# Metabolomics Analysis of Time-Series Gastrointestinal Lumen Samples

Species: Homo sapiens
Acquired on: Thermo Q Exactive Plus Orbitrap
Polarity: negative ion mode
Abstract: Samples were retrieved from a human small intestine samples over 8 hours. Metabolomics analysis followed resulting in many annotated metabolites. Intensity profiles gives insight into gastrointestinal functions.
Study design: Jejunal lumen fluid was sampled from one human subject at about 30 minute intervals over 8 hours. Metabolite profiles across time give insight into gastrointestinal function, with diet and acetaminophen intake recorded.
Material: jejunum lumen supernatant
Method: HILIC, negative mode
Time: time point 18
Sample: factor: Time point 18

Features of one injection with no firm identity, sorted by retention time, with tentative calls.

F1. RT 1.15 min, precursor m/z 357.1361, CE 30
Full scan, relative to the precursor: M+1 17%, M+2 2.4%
• 357.1359[784] <C17H25O6S- precursor>
• 336.6617[12]
• 330.8636[12]
• 277.2065[13]
• 277.1795[999] <C17H25O3- loss of SO3>
• 259.1689[314] <C17H23O2- loss of H2O4S>
• 152.0856[11]
• 96.9581[59] <HO4S->
• 79.9556[49]
Call: Likely formula C17H26O6S ([M-H]-, ion C17H25O6S-). Confidence 0.82.

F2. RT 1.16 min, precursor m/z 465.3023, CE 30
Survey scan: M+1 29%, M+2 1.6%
• 465.3022[999] <C27H45O4S- precursor>
• 106.8978[12]
• 106.0741[12]
• 96.9584[574] <HO4S->
• 84.8818[10]
Call: Tentatively cholesterol sulfate, CC(C)CCCC(C)C1CCC2C3CC=C4CC(OS(=O)(=O)O)CCC4(C)C3CCC12C or a related isomer (C27H46O4S, [M-H]-). Class: Steroids and steroid derivatives. Confidence 0.57.
Chance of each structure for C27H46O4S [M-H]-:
- cholesterol sulfate, CC(C)CCCC(C)C1CCC2C3CC=C4CC(OS(=O)(=O)O)CCC4(C)C3CCC12C 0.38
- CC(CCC(C)(C)C)C1CCC2C3CC=C4CC(OS(=O)(=O)O)CCC4(C)C3CCC12C 0.11
- CC(C)CCCC(C)C1CC2C3CC=C4CC(OS(=O)(=O)O)CCC4(C)C3CCC2(C)C1 0.07
- CC(C)CCCC(C)C1CCC2C3CC=C4CCCC(OS(=O)(=O)O)C4(C)C3CCC12C 0.06
- 5a-cholest-7-en-3b-ol sulfate, CC(C)CCCC(C)C1CCC2C3=CCC4CC(OS(=O)(=O)O)CCC4(C)C3CCC21C 0.04
- not listed 0.34

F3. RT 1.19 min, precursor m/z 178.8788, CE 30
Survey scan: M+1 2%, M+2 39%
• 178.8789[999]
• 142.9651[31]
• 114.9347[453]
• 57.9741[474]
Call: Likely inorganic or metal-containing ion. This scan alone may not settle the call. Confidence 0.72.

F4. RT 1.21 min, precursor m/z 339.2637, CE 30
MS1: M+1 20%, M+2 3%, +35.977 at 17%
• 339.2634[328] <C19H35N2O3- precursor>
• 240.1591[348] <C13H22NO3- loss of C6H13N>
• 214.1797[999] <C12H24NO2- loss of C7H11NO>
• 196.1685[50] <C12H22NO- loss of C7H13NO2>
Call: [M-H]- of C19H36N2O3; probably CUDA (internal standard), O=C(O)CCCCCCCCCCCNC(=O)NC1CCCCC1 or a near isomer. Confidence 0.84.
Chance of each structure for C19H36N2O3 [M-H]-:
- CUDA (internal standard), O=C(O)CCCCCCCCCCCNC(=O)NC1CCCCC1 0.38
- not listed 0.62

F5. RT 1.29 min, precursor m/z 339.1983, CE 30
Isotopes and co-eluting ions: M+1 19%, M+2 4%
• 339.1982[999] <C19H31O3S- precursor>
• 200.8247[7]
• 183.0107[42] <C8H7O3S- loss of C11H24>
• 84.7973[12]
Call: Best ion formula, uncertain: C19H31O3S-. This scan alone may not settle the call. Confidence 0.70.

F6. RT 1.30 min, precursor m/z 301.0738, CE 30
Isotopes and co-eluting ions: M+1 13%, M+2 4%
• 301.0736[919] <C13H17O6S- precursor>
• 221.1169[999] <C13H17O3- loss of SO3>
• 221.0920[19]
• 170.0316[14]
• 96.9582[69] <HO4S->
• 79.9555[36]
Call: Likely formula C13H18O6S ([M-H]-, ion C13H17O6S-). Confidence 0.73.

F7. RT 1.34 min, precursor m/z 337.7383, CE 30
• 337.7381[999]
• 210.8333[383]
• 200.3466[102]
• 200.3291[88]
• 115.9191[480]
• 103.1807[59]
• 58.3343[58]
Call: Likely inorganic or metal-containing ion. This scan alone may not settle the call. Confidence 0.78.

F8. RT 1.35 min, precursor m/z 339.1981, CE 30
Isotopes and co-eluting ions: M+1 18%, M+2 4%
• 339.1982[999] <C19H31O3S- precursor>
• 199.9285[10]
• 184.0184[20] <C8H8O3S-•>
• 183.0114[10] <C8H7O3S- loss of C11H24>
Call: Likely formula C19H32O3S ([M-H]-, ion C19H31O3S-). Confidence 0.71.
